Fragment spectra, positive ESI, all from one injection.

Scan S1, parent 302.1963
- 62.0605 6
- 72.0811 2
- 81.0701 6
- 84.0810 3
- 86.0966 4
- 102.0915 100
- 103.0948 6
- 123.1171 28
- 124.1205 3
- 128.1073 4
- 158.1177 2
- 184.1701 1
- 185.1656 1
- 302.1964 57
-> [M+H]+ of C15H27NO5; best candidate, uncertain: CC1(C)CC(OC(=O)CCC(=O)O)CC(C)(C)N1CCO. (p = 0.66). Retention time: 0.8 min.
Possible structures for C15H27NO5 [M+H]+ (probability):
- CC1(C)CC(OC(=O)CCC(=O)O)CC(C)(C)N1CCO 0.66
- CC1(C)CC(O)CC(C)(C)N1CCOC(=O)CCC(=O)O 0.05
- CCON1C(C)(C)CC(OC(=O)CCC(=O)O)CC1(C)C 0.04
- CC(O)N1C(C)(C)CC(OC(=O)CCC(=O)O)CC1(C)C 0.03
- not listed 0.22

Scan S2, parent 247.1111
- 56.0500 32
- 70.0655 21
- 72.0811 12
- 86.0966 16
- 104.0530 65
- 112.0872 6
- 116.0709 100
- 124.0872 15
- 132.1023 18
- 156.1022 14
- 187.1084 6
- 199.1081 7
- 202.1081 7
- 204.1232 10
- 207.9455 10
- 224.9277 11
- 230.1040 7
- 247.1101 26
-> Peaks explained: 132.1023 C6H14NO2+, 116.0709 C5H10NO2+, 104.0530 C4H10NS+, 86.0966 C5H12N+, 70.0655 C4H8N+, 56.0500 C3H6N+. [M+H]+ of C10H18N2O3S; a weak lead is Methionylproline, CSCCC(N)C(=O)N1CCCC1C(=O)O or something close to it. Class: Carboxylic acids and derivatives. (p = 0.68). Retention time: 0.8 min.
Possible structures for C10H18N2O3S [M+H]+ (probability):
- Methionylproline, CSCCC(N)C(=O)N1CCCC1C(=O)O 0.68
- not listed 0.32

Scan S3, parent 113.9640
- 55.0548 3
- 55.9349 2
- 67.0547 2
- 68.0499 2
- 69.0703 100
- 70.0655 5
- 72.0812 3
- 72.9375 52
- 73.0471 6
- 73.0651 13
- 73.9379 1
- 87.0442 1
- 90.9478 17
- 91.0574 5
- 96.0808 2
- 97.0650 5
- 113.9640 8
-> Reads as iron adduct ion (FeC2H4NO+). This scan alone may not settle the call. (p = 0.95). Retention time: 0.8 min.

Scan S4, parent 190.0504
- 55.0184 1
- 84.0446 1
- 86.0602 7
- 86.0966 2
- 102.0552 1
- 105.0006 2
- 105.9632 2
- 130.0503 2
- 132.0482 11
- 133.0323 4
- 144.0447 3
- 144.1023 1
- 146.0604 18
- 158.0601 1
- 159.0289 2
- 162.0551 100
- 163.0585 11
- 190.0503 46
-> [M+H]+ of C10H7NO3; best candidate, uncertain: Kynurenic acid, O=C(O)c1cc(=O)c2ccccc2[nH]1. Class: Quinolines and derivatives. (p = 0.57). Retention time: 0.8 min.
Possible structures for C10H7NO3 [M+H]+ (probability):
- Kynurenic acid, O=C(O)c1cc(=O)c2ccccc2[nH]1 0.57
- 8-hydroxy-2-quinolinecarboxylic acid, O=C(O)c1ccc2cccc(O)c2n1 0.05
- not listed 0.38

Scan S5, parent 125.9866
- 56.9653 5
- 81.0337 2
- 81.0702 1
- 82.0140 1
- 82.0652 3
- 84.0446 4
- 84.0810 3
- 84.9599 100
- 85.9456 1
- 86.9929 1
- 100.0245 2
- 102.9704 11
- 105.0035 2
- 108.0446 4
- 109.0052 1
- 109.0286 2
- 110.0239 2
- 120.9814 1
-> Reads as calcium adduct ion (CaC3H4NO2+). (p = 0.65). Retention time: 0.9 min.

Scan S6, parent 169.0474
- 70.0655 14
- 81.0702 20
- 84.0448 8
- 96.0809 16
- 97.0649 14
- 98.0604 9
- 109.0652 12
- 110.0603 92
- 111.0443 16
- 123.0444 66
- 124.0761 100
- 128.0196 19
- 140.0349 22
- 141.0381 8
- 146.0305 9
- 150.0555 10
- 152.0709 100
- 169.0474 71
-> By mass alone: 140.0349 C6H6NO3+, 97.0649 C6H9O+. Retention time: 0.9 min.

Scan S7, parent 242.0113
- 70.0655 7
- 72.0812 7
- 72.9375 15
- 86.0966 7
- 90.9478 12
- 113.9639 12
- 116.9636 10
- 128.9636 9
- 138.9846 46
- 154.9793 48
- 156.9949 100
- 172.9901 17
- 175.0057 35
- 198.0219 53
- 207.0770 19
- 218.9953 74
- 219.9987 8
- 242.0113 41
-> Reads as iron adduct ion (FeC8H12NO4+). (p = 0.77). Retention time: 0.9 min.

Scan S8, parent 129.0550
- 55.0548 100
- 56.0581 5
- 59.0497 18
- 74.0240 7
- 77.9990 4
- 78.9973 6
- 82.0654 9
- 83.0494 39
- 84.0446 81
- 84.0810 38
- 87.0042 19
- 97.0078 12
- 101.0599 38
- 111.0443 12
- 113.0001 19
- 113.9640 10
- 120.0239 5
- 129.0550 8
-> Mass differences fit H2O to 111.0443, CO to 101.0599, CH2O2 to 83.0494, C2H2O3 to 55.0548. By mass alone: 84.0446 C4H6NO+, 83.0494 C5H7O+, 55.0548 C4H7+. Commonly read as 84.0446 (glutamate or glutamine fragment), though other structures fit. Retention time: 0.9 min.

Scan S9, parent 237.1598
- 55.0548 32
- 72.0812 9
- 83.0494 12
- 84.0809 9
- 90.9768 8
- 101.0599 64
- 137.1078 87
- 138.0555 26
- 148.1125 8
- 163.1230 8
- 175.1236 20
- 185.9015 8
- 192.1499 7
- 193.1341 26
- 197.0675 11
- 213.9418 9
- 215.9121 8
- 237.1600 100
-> Tentative composition C13H21N2O2+. (p = 0.75). Retention time: 0.9 min.

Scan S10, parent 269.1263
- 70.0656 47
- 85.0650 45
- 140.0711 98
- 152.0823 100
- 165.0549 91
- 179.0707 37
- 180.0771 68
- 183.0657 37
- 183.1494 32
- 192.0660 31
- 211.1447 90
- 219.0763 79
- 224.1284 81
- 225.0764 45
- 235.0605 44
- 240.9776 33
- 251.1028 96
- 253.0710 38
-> Likely formula C11H22N2O3 ([M+K]+, ion C11H22KN2O3+). Another ion of the same compound would help confirm this. (p = 0.73). Retention time: 0.9 min.

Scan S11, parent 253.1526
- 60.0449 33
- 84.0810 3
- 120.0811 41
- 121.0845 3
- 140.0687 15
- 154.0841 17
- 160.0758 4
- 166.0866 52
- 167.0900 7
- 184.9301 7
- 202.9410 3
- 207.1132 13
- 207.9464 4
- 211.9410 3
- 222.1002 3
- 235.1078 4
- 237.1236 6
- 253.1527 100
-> Tentative composition C11H22N2NaO3+. Class: Carboxylic acids and derivatives. This scan alone may not settle the call. (p = 0.71). Retention time: 0.9 min.

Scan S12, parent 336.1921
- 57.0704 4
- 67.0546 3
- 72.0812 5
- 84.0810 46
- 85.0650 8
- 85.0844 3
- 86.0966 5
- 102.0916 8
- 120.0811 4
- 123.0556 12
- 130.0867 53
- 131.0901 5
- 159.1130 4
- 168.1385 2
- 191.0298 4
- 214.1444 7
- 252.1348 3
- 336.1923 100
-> Peaks explained: 130.0867 C6H12NO2+, 84.0810 C5H10N+. Likely formula C17H25N3O4 ([M+H]+, ion C17H26N3O4+). (p = 0.72). Retention time: 0.9 min.

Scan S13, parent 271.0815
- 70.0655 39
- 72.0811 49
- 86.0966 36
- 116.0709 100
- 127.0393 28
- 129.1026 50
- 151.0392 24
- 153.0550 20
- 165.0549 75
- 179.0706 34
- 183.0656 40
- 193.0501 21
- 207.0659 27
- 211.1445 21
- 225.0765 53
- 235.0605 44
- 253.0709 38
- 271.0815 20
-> Mass differences fit H2O to 253.0709, 2 H2O to 235.0605, CH2O2 to 225.0765, CH2O2 + H2O to 207.0659. By mass alone: 127.0393 C6H7O3+, 116.0709 C5H10NO2+, 70.0655 C4H8N+. Commonly read as 70.0655 (proline immonium), though other structures fit. Retention time: 0.9 min.

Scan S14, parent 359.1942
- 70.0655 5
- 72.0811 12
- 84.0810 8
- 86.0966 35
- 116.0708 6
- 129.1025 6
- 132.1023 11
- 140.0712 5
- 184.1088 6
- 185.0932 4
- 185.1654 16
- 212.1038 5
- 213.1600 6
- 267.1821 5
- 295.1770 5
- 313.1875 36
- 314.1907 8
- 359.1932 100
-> Tentative composition C15H27N4O6+. This scan alone may not settle the call. (p = 0.62). Retention time: 0.9 min.

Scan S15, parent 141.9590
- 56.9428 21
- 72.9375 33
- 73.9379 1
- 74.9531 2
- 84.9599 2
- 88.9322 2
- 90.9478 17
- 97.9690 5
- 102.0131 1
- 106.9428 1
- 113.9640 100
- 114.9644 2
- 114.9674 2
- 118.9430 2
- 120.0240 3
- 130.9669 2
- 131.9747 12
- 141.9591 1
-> Reads as inorganic or metal-containing ion. (p = 0.80). Retention time: 0.9 min.

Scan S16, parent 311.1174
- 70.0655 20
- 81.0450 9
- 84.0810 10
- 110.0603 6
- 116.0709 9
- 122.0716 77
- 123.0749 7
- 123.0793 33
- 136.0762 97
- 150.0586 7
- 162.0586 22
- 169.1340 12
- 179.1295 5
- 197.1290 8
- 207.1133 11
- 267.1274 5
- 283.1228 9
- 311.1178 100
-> Tentative composition C13H19N4O3S+. (p = 0.52). Retention time: 0.9 min.

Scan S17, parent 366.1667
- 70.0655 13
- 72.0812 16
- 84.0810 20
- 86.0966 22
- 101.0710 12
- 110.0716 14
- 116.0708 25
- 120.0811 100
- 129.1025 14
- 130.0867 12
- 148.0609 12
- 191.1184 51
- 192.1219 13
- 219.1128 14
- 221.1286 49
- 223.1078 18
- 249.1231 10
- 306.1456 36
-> [M+H]+ of C17H23N3O6; a weak lead is Ala-Phe-Glu, CC(N)C(=O)NC(Cc1ccccc1)C(=O)NC(CCC(=O)O)C(=O)O or something close to it. (p = 0.50). Retention time: 0.9 min.
Possible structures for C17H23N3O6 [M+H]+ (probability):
- Ala-Phe-Glu, CC(N)C(=O)NC(Cc1ccccc1)C(=O)NC(CCC(=O)O)C(=O)O 0.09
- Phe-Ala-Glu, CC(NC(=O)C(N)Cc1ccccc1)C(=O)NC(CCC(=O)O)C(=O)O 0.08
- not listed 0.83

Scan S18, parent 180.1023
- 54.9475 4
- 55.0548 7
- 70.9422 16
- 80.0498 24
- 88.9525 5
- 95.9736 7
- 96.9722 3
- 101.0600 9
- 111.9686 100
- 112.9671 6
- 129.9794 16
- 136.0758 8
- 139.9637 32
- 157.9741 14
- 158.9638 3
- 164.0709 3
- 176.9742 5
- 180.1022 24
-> Tentative composition C10H14NO2+. This scan alone may not settle the call. Some main peaks are unassigned, so the spectrum may be mixed. Retention time: 1.0 min.

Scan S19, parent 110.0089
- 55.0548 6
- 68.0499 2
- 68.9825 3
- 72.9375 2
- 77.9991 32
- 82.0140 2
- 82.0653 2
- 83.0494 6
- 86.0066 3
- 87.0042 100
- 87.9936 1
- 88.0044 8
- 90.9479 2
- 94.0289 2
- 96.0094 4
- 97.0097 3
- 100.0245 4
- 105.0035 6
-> Reads as magnesium adduct ion (MgC3H4NO2+). (p = 0.94). Retention time: 1.0 min.

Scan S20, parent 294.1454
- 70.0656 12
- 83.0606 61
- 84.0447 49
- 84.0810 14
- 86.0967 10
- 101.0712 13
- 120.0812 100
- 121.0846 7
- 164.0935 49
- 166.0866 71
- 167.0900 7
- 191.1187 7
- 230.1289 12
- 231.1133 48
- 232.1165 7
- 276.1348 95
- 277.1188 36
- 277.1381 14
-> Fragment formulas: 276.1348 C14H18N3O3+, 166.0866 C9H12NO2+, 120.0812 C8H10N+, 83.0606 C4H7N2+. [M+H]+ of C14H19N3O4; a weak lead is Gln-Phe, NC(=O)CCC(N)C(=O)NC(Cc1ccccc1)C(=O)O or something close to it. Class: Carboxylic acids and derivatives. (p = 0.67). Retention time: 1.0 min.
Possible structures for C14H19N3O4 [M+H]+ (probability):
- Gln-Phe, NC(=O)CCC(N)C(=O)NC(Cc1ccccc1)C(=O)O 0.67
- not listed 0.33

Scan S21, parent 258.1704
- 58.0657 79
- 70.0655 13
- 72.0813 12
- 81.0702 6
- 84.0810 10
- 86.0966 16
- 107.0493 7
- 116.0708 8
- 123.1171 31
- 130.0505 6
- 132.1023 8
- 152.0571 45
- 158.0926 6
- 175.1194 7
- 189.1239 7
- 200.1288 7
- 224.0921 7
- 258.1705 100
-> [M+H]+ of C13H23NO4; a weak lead is 4-oxo-4-(2,2,6,6-tetramethylpiperidin-4-yl)oxybutanoic acid, CC1(C)CC(OC(=O)CCC(=O)O)CC(C)(C)N1 or something close to it. (p = 0.50). Retention time: 1.0 min.
Possible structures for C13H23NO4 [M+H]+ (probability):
- 4-oxo-4-(2,2,6,6-tetramethylpiperidin-4-yl)oxybutanoic acid, CC1(C)CC(OC(=O)CCC(=O)O)CC(C)(C)N1 0.41
- COC(=O)CC(=O)OC1CC(C)(C)NC(C)(C)C1 0.03
- not listed 0.56

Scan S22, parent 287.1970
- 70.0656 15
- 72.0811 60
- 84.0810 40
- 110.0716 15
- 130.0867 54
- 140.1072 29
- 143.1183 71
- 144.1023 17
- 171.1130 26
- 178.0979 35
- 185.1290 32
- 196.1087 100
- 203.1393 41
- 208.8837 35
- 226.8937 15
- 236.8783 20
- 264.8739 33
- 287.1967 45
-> Tentative composition C14H27N2O4+. (p = 0.50). Retention time: 1.0 min.

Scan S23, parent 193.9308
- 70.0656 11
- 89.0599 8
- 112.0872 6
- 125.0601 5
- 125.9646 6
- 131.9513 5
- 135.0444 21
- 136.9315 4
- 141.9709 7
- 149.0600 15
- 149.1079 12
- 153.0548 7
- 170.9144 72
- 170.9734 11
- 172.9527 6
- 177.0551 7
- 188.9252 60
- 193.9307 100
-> Reads as iron adduct ion (FeC3H5NO3Cl+). (p = 0.82). Retention time: 1.0 min.

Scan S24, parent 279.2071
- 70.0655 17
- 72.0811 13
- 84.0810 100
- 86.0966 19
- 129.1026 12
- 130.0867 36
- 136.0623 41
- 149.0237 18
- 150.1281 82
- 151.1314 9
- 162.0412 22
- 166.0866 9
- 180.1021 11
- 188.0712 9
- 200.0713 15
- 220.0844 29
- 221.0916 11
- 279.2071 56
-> Tentative composition C16H27N2O2+. (p = 0.53). Retention time: 1.0 min.

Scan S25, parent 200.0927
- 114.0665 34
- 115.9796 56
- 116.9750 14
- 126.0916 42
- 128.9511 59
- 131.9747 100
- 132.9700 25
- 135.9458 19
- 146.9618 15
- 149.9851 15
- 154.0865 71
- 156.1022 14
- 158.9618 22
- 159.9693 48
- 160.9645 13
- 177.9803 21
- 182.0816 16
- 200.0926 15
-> Tentative composition C9H14NO4+. This scan alone may not settle the call. Some main peaks are unassigned, so the spectrum may be mixed. Retention time: 1.0 min.

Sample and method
Sample origin: Homo sapiens
Acquired on: Q Exactive
Preparation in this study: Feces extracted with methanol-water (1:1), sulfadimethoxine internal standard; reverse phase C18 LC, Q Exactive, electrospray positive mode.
Sample metadata: material form: aqueous; material: feces; treatment: omnivore diet; method: Q Exactive, C18 reverse phase, positive mode; extract: methanol-water (1:1)
Project: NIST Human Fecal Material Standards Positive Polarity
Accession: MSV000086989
